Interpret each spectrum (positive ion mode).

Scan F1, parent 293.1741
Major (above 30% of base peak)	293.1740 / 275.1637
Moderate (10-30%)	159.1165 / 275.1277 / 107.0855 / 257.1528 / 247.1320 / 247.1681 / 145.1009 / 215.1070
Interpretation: Small ions: 159.1165 C12H15+, 107.0855 C8H11+. No formula scored well. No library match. Retention time: 7.7 min.

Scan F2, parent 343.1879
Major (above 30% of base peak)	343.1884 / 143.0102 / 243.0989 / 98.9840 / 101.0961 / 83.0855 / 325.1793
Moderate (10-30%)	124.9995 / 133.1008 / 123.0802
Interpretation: Small ions: 123.0802 C8H11O+, 101.0961 C6H13O+, 83.0855 C6H11+. No formula scored well. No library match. Retention time: 8.1 min.

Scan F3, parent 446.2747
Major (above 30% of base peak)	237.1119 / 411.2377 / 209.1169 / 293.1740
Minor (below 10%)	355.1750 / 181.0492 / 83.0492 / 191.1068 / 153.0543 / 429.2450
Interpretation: Small ions: 83.0492 C5H7O+. No formula scored well. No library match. Retention time: 8.2 min.

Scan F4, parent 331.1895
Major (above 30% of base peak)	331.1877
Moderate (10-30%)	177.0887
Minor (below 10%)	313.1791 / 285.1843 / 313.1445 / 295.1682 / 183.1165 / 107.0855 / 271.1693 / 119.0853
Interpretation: Small ions: 119.0853 C9H11+, 107.0855 C8H11+. No formula scored well. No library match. Retention time: 7.8 min.

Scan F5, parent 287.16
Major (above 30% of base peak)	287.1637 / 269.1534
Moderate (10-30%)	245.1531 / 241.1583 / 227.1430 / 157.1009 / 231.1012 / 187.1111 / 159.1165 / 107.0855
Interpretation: Small ions: 159.1165 C12H15+, 107.0855 C8H11+. No formula scored well. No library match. Retention time: 8.3 min.

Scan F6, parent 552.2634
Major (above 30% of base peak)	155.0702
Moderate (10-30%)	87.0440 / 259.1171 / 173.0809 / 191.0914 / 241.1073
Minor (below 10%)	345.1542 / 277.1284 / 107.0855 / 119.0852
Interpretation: Small ions: 155.0702 C8H11O3+, 119.0852 C9H11+, 107.0855 C8H11+, 87.0440 C4H7O2+. No formula scored well. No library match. Retention time: 8.0 min.

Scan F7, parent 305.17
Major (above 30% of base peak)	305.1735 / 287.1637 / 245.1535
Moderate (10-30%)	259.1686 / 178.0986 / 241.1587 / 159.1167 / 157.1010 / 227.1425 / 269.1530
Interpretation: Small ions: 159.1167 C12H15+. No formula scored well. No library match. Retention time: 7.9 min.

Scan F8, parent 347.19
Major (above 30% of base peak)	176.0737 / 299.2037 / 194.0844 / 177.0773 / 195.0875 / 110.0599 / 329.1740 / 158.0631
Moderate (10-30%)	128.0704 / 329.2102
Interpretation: Small ions: 128.0704 C6H10NO2+, 110.0599 C6H8NO+. No formula scored well. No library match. Retention time: 8.0 min.

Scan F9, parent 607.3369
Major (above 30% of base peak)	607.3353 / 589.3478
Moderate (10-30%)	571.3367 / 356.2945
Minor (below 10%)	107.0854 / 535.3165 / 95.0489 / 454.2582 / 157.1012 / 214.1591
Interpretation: Small ions: 157.1012 C12H13+, 107.0854 C8H11+. No formula scored well. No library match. Retention time: 8.0 min.

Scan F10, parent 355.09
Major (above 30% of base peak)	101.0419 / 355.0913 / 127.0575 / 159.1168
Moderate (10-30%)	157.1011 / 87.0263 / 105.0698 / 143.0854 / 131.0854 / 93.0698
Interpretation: Small ions: 143.0854 C11H11+, 131.0854 C10H11+, 105.0698 C8H9+, 93.0698 C7H9+. No formula scored well. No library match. Retention time: 7.9 min.

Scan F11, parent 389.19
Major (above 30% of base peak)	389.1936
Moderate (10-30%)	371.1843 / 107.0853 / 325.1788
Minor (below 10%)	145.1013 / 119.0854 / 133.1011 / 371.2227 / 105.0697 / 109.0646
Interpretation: Small ions: 119.0854 C9H11+, 109.0646 C7H9O+, 107.0853 C8H11+, 105.0697 C8H9+. No formula scored well. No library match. Retention time: 8.3 min.

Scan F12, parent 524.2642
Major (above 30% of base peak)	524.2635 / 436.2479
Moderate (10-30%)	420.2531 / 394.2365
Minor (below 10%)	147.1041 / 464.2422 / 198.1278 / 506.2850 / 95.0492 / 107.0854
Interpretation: Small ions: 107.0854 C8H11+, 95.0492 C6H7O+. No formula scored well. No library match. Retention time: 8.1 min.

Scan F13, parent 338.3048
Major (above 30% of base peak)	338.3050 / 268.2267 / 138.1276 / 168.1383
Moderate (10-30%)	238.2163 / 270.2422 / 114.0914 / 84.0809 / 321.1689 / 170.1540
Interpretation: Small ions: 170.1540 C10H20NO+, 168.1383 C10H18NO+, 138.1276 C9H16N+, 114.0914 C6H12NO+, 84.0809 C5H10N+. Possible markers: 84.0809 (lysine or pipecolate immonium). No formula scored well. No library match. Retention time: 8.3 min.

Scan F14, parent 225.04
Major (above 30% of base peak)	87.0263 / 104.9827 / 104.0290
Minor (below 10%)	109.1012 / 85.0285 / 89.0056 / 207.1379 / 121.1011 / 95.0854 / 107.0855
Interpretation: Small ions: 85.0285 C4H5O2+. No formula scored well. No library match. Retention time: 7.7 min.

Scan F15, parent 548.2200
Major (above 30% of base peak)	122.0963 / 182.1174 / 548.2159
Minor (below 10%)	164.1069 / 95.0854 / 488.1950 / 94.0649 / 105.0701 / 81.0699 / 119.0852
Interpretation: Small ions: 164.1069 C10H14NO+, 122.0963 C8H12N+, 95.0854 C7H11+, 94.0649 C6H8N+. No formula scored well. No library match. Retention time: 7.9 min.

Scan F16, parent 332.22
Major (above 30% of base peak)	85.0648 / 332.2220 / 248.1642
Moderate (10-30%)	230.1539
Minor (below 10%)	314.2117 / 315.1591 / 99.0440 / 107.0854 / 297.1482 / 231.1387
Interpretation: Small ions: 85.0648 C5H9O+. No formula scored well. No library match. Retention time: 8.2 min.

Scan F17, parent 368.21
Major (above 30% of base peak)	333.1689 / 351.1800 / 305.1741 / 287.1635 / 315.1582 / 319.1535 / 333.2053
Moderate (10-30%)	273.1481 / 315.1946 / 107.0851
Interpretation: Reads as calcium adduct ion (CaC18H34NO4+). (p = 0.53). Retention time: 7.6 min.

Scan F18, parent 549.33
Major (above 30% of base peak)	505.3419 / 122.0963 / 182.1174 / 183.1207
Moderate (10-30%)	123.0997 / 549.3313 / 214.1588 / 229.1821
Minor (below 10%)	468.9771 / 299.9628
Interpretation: Small ions: 122.0963 C8H12N+. No formula scored well. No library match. Retention time: 7.9 min.

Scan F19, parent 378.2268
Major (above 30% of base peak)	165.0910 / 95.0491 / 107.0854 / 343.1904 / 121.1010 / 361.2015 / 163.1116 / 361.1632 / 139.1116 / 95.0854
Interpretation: Small ions: 163.1116 C11H15O+, 139.1116 C9H15O+, 121.1010 C9H13+, 107.0854 C8H11+, 95.0854 C7H11+, 95.0491 C6H7O+. No formula scored well. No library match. Retention time: 8.1 min.

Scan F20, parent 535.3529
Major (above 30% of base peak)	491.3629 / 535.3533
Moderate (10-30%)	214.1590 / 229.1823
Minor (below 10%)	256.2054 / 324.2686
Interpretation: No formula scored well. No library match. Retention time: 7.7 min.

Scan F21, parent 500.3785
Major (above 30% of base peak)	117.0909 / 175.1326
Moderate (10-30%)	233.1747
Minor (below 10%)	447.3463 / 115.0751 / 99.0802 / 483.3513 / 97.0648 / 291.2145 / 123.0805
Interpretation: Small ions: 117.0909 C6H13O2+. No formula scored well. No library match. Retention time: 7.7 min.

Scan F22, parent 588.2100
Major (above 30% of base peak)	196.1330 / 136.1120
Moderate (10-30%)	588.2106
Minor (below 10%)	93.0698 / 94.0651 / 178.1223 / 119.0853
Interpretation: Small ions: 136.1120 C9H14N+. No formula scored well. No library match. Retention time: 7.8 min.

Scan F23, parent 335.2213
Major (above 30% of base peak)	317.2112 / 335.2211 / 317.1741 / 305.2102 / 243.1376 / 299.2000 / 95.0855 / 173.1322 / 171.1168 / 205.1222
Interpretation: Small ions: 173.1322 C13H17+, 171.1168 C13H15+, 95.0855 C7H11+. No formula scored well. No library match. Retention time: 8.0 min.

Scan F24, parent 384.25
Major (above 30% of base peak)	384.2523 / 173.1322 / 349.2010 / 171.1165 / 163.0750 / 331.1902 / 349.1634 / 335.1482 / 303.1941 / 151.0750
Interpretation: Small ions: 173.1322 C13H17+, 171.1165 C13H15+. No formula scored well. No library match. Retention time: 7.9 min.

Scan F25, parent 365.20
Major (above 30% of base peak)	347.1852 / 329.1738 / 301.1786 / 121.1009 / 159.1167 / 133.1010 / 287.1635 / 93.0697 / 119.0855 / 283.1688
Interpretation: Reads as calcium adduct ion (CaC16H36NO3Cl+). This scan alone may not settle the call. (p = 0.60). Retention time: 7.9 min.

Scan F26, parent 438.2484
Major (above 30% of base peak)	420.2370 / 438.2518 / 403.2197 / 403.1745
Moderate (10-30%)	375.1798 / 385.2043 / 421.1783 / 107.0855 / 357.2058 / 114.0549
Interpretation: Small ions: 114.0549 C5H8NO2+, 107.0855 C8H11+. No formula scored well. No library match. Retention time: 7.6 min.

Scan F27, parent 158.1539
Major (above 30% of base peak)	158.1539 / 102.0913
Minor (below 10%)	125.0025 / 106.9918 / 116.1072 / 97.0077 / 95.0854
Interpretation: Small ions: 102.0913 C5H12NO+. No formula scored well. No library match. Retention time: 8.1 min.

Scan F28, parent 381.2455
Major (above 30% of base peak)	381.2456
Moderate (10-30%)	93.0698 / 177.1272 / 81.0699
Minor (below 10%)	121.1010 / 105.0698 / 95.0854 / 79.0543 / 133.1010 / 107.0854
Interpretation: Small ions: 121.1010 C9H13+, 107.0854 C8H11+, 105.0698 C8H9+, 95.0854 C7H11+, 93.0698 C7H9+, 81.0699 C6H9+, 79.0543 C6H7+. No formula scored well. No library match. Retention time: 8.2 min.

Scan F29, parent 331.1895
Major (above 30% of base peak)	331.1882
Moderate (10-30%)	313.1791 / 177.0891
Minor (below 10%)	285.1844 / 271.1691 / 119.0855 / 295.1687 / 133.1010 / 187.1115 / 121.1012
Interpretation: Small ions: 121.1012 C9H13+, 119.0855 C9H11+. No formula scored well. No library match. Retention time: 8.2 min.

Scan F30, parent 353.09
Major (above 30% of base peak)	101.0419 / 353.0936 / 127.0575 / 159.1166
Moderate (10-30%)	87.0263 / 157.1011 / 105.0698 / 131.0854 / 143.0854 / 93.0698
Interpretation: Small ions: 159.1166 C12H15+, 157.1011 C12H13+, 143.0854 C11H11+, 131.0854 C10H11+, 105.0698 C8H9+, 93.0698 C7H9+. No formula scored well. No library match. Retention time: 7.9 min.

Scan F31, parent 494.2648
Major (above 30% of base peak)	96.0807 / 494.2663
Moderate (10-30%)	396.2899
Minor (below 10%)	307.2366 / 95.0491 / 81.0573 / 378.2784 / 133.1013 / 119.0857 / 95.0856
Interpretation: Small ions: 96.0807 C6H10N+, 95.0491 C6H7O+. No formula scored well. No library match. Retention time: 7.7 min.

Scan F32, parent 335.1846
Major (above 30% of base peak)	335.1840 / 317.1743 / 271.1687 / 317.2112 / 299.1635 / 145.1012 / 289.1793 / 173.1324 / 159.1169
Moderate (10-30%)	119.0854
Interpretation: Small ions: 173.1324 C13H17+, 159.1169 C12H15+, 119.0854 C9H11+. No formula scored well. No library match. Retention time: 7.7 min.

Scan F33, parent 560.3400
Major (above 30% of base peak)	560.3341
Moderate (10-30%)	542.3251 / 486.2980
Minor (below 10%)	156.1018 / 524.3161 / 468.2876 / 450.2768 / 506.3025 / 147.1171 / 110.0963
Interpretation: Small ions: 156.1018 C8H14NO2+, 147.1171 C11H15+, 110.0963 C7H12N+. No formula scored well. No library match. Retention time: 7.8 min.

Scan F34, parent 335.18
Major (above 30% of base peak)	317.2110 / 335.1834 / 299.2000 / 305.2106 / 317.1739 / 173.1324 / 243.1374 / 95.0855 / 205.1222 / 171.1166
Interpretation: Reads as calcium adduct ion (CaC14H33NO3S+). (p = 0.54). Retention time: 8.0 min.
